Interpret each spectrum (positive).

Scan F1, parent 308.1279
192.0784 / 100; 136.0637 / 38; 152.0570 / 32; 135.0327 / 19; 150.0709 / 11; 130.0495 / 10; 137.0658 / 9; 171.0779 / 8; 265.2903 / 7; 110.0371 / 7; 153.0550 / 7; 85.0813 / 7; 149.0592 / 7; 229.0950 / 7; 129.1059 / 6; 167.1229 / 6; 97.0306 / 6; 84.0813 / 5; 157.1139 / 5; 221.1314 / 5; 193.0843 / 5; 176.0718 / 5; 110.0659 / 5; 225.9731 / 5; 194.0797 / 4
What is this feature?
Fragments with one fitting formula: 84.0813 C5H10N+. Ranked ion formulas (unconfirmed): C11H22N3O5S+ 0.10. Observed at 57 s.

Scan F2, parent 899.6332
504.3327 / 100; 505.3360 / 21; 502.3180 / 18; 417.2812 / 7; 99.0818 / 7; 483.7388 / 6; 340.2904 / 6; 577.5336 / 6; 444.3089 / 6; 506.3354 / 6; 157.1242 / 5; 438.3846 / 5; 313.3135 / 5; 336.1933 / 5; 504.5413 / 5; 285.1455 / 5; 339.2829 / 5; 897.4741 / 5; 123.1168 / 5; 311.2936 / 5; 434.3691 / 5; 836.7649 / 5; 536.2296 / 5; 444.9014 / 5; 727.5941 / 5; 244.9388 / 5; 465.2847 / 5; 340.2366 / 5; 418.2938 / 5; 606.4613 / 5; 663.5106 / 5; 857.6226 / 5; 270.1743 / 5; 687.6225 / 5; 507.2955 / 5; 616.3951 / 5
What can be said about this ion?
Fragments with one fitting formula: 123.1168 C9H15+, 99.0818 C6H11O+. Observed at 527 s.

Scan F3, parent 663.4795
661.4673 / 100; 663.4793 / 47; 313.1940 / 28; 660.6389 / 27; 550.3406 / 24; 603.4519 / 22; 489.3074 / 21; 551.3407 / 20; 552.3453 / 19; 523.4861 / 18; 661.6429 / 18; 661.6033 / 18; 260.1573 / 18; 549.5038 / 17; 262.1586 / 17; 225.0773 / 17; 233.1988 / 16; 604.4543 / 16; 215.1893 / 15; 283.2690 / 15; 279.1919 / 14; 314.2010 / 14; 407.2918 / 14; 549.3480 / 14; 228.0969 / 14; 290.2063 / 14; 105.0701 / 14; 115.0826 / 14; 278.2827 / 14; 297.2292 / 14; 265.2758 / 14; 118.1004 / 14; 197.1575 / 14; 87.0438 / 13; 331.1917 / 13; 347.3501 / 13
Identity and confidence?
Fragments with one fitting formula: 105.0701 C8H9+, 87.0438 C4H7O2+. Observed at 675 s.

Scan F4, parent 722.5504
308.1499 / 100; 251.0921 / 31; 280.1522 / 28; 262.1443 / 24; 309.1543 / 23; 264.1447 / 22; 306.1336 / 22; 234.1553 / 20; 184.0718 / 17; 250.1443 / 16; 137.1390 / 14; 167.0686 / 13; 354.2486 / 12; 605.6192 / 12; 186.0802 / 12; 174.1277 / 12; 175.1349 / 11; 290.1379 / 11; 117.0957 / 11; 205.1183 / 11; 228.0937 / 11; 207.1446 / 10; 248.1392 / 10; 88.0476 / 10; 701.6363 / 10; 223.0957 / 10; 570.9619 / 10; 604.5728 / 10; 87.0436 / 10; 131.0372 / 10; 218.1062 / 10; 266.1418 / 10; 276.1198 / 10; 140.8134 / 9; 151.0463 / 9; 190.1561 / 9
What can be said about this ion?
Fragments with one fitting formula: 174.1277 C12H16N+, 87.0436 C4H7O2+. Observed at 677 s.

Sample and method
Study organism: Homo sapiens
Mass spectrometer: maXis
Preparation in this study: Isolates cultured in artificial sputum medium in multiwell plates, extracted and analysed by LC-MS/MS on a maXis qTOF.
Material: culture
Medium: artificial sputum medium
Study: CF Strains ASM Media
Accession: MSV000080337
